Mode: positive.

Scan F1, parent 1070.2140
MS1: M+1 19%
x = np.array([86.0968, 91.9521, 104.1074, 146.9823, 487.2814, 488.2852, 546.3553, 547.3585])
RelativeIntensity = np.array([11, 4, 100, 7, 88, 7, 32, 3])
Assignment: Low-mass fragments fit 104.1074 C5H14NO+, 86.0968 C5H12N+. Often a marker: 104.1074 (choline); isomers are possible. Retention 4.0 min. Collision energy 27.5.

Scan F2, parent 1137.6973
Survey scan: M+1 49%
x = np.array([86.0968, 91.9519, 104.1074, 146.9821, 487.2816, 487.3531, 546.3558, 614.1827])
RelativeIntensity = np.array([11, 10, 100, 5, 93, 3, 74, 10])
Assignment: Low-mass fragments fit 104.1074 C5H14NO+, 86.0968 C5H12N+. Often a marker: 104.1074 (choline); isomers are possible. Retention 4.0 min. Collision energy 27.5.

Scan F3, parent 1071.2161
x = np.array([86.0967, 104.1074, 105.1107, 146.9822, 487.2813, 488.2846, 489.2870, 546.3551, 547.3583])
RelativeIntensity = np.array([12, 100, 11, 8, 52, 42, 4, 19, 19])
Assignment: Low-mass fragments fit 104.1074 C5H14NO+, 86.0967 C5H12N+. Often a marker: 104.1074 (choline); isomers are possible. Retention 4.0 min. Collision energy 27.5.

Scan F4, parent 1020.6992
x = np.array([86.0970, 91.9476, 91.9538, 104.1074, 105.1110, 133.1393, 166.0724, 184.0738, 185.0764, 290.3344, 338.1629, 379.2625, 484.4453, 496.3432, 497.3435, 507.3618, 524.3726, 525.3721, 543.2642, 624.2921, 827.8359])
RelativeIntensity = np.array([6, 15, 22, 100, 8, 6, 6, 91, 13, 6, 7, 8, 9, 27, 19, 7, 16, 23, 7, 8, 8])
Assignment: Low-mass fragments fit 104.1074 C5H14NO+, 86.0970 C5H12N+. Often a marker: 104.1074 (choline); isomers are possible. Retention 4.0 min. Collision energy 27.5.

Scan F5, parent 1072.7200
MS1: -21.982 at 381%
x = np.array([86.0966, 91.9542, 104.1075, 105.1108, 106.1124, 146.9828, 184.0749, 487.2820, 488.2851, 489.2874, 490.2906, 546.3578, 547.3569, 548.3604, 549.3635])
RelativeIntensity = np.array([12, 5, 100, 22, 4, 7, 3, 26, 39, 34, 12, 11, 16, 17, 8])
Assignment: Low-mass fragments fit 104.1075 C5H14NO+, 86.0966 C5H12N+. Often a marker: 104.1075 (choline); isomers are possible. Retention 4.1 min. Collision energy 27.5.

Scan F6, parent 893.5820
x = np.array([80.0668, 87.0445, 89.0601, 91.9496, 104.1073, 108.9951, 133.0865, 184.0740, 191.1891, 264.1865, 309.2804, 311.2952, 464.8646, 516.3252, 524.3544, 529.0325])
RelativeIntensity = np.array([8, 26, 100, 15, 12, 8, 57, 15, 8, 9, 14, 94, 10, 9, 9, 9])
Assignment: Low-mass fragments fit 104.1073 C5H14NO+, 89.0601 C4H9O2+, 87.0445 C4H7O2+. Often a marker: 89.0601 (polyethylene glycol unit); isomers are possible. Retention 4.1 min. Collision energy 27.5.

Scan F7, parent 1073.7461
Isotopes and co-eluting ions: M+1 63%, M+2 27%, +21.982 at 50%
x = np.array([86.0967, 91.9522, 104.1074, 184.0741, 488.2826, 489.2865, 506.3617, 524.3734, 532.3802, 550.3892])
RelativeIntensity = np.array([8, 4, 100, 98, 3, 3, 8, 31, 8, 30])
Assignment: Low-mass fragments fit 104.1074 C5H14NO+, 86.0967 C5H12N+. Often a marker: 104.1074 (choline); isomers are possible. Retention 4.1 min. Collision energy 27.5.

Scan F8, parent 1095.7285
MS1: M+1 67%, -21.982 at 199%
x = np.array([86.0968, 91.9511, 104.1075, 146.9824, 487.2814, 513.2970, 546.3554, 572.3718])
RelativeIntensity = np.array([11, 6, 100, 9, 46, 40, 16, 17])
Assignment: Low-mass fragments fit 104.1075 C5H14NO+, 86.0968 C5H12N+. Often a marker: 104.1075 (choline); isomers are possible. Retention 4.1 min. Collision energy 27.5.

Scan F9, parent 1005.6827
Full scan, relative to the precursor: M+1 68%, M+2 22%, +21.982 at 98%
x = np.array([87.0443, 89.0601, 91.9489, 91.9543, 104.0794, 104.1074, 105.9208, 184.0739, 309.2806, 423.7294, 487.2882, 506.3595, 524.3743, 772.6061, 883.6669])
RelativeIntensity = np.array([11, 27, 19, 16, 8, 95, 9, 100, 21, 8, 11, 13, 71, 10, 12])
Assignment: Low-mass fragments fit 104.1074 C5H14NO+, 89.0601 C4H9O2+, 87.0443 C4H7O2+. Often a marker: 104.1074 (choline), 89.0601 (polyethylene glycol unit); isomers are possible. Retention 4.1 min. Collision energy 27.5.

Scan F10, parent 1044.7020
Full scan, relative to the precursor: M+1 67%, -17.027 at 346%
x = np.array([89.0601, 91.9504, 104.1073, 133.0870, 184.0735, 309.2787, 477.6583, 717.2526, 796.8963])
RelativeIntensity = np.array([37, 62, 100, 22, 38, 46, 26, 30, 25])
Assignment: Low-mass fragments fit 133.0870 C6H13O3+, 104.1073 C5H14NO+, 89.0601 C4H9O2+. Often a marker: 133.0870 (polyethylene glycol unit), 104.1073 (choline), 89.0601 (polyethylene glycol unit); isomers are possible. Retention 4.1 min. Collision energy 27.5.

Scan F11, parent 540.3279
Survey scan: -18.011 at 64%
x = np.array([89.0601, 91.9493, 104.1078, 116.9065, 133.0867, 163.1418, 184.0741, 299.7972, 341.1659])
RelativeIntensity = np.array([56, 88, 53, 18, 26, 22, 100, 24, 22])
assignment = ["C4H9O2+", "", "C5H14NO+", "", "C6H13O3+", "", "C5H15NO4P+", "", ""]
Assignment: C25H51NO9P+; most likely C25H50NO9P as [M+H]+. No structure assigned. Likely class: Glycerophospholipids. A better scan would help confirm this. Retention 4.1 min. Collision energy 27.5.

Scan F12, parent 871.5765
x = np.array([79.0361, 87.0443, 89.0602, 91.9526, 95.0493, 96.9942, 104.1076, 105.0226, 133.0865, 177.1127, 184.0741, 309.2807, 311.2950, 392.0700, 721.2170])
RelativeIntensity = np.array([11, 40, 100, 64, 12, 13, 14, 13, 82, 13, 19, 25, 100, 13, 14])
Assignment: Low-mass fragments fit 104.1076 C5H14NO+, 89.0602 C4H9O2+, 87.0443 C4H7O2+. Often a marker: 89.0602 (polyethylene glycol unit); isomers are possible. Retention 4.1 min. Collision energy 27.5.

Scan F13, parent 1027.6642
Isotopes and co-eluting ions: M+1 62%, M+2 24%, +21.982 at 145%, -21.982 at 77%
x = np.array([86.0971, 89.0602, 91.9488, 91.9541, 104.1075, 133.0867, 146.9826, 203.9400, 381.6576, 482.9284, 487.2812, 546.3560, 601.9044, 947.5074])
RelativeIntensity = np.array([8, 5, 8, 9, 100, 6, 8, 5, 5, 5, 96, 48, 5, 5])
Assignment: Low-mass fragments fit 104.1075 C5H14NO+, 86.0971 C5H12N+. Often a marker: 104.1075 (choline); isomers are possible. Retention 4.2 min. Collision energy 27.5.

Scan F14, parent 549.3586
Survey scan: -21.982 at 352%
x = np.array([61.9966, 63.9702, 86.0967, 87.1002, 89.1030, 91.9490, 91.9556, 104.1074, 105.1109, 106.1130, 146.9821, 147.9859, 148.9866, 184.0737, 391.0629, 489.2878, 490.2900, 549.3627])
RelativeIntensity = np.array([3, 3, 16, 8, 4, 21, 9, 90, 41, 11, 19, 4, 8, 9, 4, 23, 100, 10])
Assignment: Low-mass fragments fit 104.1074 C5H14NO+, 86.0967 C5H12N+. Often a marker: 104.1074 (choline); isomers are possible. Retention 4.2 min. Collision energy 27.5.

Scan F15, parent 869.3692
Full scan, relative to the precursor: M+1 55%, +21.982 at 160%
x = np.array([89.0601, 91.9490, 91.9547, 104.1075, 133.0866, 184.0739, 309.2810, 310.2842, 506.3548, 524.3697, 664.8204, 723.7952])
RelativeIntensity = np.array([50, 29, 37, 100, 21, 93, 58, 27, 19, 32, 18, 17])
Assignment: Low-mass fragments fit 104.1075 C5H14NO+, 89.0601 C4H9O2+. Often a marker: 104.1075 (choline), 89.0601 (polyethylene glycol unit); isomers are possible. Retention 4.2 min. Collision energy 27.5.

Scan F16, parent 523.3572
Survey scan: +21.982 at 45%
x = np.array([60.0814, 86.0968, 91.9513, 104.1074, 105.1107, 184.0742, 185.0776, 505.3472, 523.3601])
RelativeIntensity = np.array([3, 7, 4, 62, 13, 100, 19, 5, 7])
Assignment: Composition C26H53NO7P+; not identified further. Likely class: Glycerophospholipids. The selected precursor is its M+1 isotope peak. Retention 4.2 min. Collision energy 27.5.

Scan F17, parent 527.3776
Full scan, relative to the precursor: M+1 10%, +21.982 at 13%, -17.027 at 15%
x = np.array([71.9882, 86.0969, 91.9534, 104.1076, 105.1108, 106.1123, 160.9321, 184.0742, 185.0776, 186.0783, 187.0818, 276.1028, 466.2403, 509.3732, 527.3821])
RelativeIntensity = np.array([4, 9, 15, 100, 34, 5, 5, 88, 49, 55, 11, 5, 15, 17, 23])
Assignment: Low-mass fragments fit 104.1076 C5H14NO+, 86.0969 C5H12N+. Often a marker: 104.1076 (choline); isomers are possible. Retention 4.2 min. Collision energy 27.5.

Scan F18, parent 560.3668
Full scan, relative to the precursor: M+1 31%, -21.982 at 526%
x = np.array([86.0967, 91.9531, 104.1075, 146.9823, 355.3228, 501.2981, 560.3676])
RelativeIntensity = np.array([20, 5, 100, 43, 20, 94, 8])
assignment = ["C5H12N+", "", "C5H14NO+", "C2H5NaO4P+", "C22H43O3+", "C24H47NaO7P+", "C27H56NNaO7P+ (precursor)"]
Assignment: Probably LPC 19:0, C27H56NO7P, as [M+Na]+. Retention 4.3 min. Collision energy 27.5.

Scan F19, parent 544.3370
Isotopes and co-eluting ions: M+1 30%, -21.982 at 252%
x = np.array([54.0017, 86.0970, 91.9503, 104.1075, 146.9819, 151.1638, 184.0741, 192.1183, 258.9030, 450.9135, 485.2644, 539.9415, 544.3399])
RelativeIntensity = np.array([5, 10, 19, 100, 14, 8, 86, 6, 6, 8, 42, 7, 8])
assignment = ["", "C5H12N+", "", "C5H14NO+", "", "", "C5H15NO4P+", "", "", "", "", "", "C28H51NO7P+ (precursor)"]
Assignment: A weak lead: LPC 20:4, C28H50NO7P, [M+H]+. A better scan would help confirm this. Retention 4.3 min. Collision energy 27.5.

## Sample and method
Instrument: Thermo Q Exactive Orbitrap
Run type: pooled QC
Sample: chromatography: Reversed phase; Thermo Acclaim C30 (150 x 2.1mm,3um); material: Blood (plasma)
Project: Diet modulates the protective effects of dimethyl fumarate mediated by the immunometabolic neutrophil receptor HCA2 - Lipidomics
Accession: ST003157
